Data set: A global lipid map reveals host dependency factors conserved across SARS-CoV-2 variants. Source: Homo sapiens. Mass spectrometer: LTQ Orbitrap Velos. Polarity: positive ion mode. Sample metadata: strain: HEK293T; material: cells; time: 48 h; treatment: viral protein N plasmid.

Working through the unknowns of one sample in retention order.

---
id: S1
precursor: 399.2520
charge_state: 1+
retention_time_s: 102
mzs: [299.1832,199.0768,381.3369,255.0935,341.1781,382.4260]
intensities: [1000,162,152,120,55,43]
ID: Tentative composition C18H40O7P+. A better scan would help confirm this.

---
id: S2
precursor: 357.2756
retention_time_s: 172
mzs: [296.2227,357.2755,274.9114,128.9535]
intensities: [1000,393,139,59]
ion: ["C17H30NO3+ (loss of C2H7NO)","C19H37N2O4+ (precursor)",null,null]
ID: Tentative composition C19H37N2O4+. This ion alone may not settle the call.

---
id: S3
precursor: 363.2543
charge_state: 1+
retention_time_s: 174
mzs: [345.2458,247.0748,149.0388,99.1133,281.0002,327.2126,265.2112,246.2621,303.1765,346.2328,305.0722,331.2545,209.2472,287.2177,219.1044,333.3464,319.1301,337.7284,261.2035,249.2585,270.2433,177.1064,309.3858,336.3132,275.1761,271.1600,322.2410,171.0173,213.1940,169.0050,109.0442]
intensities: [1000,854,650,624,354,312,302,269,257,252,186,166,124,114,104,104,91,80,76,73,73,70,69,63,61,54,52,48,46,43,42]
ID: Tentative composition C22H35O4+. A better scan would help confirm this. Much of the strong signal is not assigned to this ion.

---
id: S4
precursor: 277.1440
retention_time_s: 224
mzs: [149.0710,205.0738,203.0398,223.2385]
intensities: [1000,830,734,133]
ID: The ion is C16H21O4+. A better scan would help confirm this. Much of the strong signal is not assigned to this ion.

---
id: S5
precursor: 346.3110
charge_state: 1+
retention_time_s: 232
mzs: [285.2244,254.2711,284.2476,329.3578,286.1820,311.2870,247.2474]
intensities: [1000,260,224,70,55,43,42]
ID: The ion is C23H40NO+. A better scan would help confirm this. Much of the strong signal is not assigned to this ion.

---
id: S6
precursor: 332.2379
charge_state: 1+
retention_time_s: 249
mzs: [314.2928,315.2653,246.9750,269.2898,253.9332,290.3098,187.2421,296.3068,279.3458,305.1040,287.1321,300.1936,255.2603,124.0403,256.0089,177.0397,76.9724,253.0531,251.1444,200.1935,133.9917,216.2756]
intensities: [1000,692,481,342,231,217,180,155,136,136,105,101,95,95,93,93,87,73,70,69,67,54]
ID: Tentative composition C24H30N+. A better scan would help confirm this. Much of the strong signal is not assigned to this ion.

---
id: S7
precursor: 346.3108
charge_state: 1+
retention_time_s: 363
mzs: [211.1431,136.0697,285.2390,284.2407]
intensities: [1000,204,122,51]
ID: Tentative composition C23H40NO+. Much of the strong signal is not assigned to this ion.

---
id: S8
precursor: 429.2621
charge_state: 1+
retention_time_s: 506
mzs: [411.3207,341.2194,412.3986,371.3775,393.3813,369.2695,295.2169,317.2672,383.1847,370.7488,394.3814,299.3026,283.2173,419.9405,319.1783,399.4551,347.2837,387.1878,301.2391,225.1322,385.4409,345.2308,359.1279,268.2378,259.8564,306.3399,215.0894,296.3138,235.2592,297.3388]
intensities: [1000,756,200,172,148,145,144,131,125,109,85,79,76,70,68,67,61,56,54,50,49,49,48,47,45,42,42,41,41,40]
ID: Tentative composition C24H38NaO5+. A better scan would help confirm this. Much of the strong signal is not assigned to this ion.

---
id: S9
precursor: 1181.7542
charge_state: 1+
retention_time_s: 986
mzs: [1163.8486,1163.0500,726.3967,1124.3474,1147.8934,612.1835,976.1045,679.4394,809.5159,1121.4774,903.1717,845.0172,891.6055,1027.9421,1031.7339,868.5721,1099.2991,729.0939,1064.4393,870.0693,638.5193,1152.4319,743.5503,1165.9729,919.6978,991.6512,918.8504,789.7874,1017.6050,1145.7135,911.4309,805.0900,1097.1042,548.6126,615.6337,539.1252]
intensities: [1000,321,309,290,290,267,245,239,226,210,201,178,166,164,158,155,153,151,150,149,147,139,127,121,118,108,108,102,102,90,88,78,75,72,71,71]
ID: Tentative composition C59H109N2O21+. Much of the strong signal is not assigned to this ion.

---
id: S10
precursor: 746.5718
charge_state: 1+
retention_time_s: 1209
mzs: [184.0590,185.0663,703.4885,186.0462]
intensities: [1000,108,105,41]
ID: Tentative composition C41H81NO8P+.

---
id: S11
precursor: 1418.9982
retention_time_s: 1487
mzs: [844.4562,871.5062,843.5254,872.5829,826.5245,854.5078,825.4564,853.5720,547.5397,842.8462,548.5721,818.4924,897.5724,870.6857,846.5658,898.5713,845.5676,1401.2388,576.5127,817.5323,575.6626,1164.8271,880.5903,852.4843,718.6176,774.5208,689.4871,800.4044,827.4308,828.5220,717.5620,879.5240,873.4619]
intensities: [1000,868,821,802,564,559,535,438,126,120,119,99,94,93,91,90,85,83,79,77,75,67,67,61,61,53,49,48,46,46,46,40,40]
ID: Tentative composition C77H144NO17P2+. The selected precursor is its M+2 isotope peak.

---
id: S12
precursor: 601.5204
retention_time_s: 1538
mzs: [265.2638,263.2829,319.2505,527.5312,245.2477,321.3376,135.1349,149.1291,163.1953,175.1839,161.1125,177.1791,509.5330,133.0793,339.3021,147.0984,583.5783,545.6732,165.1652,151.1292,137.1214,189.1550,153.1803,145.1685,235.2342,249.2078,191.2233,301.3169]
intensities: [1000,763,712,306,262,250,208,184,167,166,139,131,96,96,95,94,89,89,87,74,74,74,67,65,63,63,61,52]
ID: Tentative composition C39H69O4+. A better scan would help confirm this. Much of the strong signal is not assigned to this ion.
